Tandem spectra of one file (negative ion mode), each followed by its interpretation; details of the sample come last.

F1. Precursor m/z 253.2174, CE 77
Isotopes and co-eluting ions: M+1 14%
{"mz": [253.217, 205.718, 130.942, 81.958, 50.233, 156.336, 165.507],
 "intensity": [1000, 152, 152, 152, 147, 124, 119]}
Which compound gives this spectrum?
Composition C16H29O2-; not identified further. A better scan would help confirm this. Retention time: 9.8 min.

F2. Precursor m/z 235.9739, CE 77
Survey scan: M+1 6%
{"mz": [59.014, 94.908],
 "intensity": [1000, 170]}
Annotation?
Reads as inorganic or metal-containing ion. A better scan would help confirm this. Retention time: 9.8 min.

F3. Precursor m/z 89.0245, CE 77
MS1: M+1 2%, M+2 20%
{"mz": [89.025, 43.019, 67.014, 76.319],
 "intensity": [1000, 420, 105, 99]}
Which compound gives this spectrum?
Composition C3H5O3-; not identified further. A better scan would help confirm this. Retention time: 9.8 min.

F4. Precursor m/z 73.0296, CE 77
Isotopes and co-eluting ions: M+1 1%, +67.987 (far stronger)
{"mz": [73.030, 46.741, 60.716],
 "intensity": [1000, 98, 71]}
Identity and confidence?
Composition C3H5O2-; not identified further. A better scan would help confirm this. Retention time: 9.8 min.

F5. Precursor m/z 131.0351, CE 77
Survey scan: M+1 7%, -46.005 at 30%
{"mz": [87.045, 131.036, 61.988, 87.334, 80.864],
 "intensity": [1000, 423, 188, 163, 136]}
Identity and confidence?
Composition C5H7O4-; not identified further. Likely class: Fatty Acyls. Retention time: 9.8 min.

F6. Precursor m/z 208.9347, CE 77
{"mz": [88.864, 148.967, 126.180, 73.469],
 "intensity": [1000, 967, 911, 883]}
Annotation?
Ion formula probably C2H6ClO5S2-. Another ion of the same compound would help confirm this. Some main peaks are unassigned, so the spectrum may be mixed. Retention time: 9.8 min.

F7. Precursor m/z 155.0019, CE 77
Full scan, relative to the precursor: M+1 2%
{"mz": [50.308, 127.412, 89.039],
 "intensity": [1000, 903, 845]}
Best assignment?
Ion formula probably C3H7O5S-. A better scan would help confirm this. Some main peaks are unassigned, so the spectrum may be mixed. Retention time: 9.8 min.

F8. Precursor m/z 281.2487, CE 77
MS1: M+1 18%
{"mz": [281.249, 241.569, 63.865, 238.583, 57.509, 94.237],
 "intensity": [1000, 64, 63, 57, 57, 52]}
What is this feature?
Composition C18H33O2-; not identified further. A better scan would help confirm this. Retention time: 9.9 min.

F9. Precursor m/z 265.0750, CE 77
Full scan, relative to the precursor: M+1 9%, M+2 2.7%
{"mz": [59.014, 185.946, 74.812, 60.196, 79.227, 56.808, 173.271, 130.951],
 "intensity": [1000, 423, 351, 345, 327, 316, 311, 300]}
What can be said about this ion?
Ion formula probably C10H17O6S-. Some main peaks are unassigned, so the spectrum may be mixed. Retention time: 9.8 min.

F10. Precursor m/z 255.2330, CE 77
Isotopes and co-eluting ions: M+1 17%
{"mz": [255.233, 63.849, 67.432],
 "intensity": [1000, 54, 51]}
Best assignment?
Composition C16H31O2-; not identified further. A better scan would help confirm this. Retention time: 9.8 min.

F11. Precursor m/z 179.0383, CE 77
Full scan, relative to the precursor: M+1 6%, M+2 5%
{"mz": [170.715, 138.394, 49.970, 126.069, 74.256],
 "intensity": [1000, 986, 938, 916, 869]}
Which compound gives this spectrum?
Composition C6H11O4S-; not identified further. A better scan would help confirm this. Some main peaks are unassigned, so the spectrum may be mixed. Retention time: 9.8 min.

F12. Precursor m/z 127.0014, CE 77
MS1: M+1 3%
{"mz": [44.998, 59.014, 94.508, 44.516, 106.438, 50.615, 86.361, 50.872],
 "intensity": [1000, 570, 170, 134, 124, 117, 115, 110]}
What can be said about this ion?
Likely salt cluster ion: C3H4O4Na-. Retention time: 9.8 min.

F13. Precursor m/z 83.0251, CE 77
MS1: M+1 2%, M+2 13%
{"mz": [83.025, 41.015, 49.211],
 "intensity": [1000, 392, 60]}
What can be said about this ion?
Likely formula C3H4N2O ([M-H]-, ion C3H3N2O-). A better scan would help confirm this. Retention time: 9.8 min.
Structure candidates for C3H4N2O [M-H]-, most likely first: 0.39 N-cyanoacetamide, CC(=O)NC#N; 0.61 not listed

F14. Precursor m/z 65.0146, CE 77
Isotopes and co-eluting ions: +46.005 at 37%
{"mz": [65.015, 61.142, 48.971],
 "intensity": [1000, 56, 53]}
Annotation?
Ion formula probably C3HN2-. A better scan would help confirm this. Retention time: 9.8 min.

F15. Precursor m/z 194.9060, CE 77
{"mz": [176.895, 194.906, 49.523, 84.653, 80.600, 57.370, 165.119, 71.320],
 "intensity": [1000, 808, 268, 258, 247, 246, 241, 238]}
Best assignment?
Reads as inorganic or metal-containing ion. A better scan would help confirm this. Retention time: 9.8 min.

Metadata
Mass spectrometer: Thermo Orbitrap Exploris 240
Run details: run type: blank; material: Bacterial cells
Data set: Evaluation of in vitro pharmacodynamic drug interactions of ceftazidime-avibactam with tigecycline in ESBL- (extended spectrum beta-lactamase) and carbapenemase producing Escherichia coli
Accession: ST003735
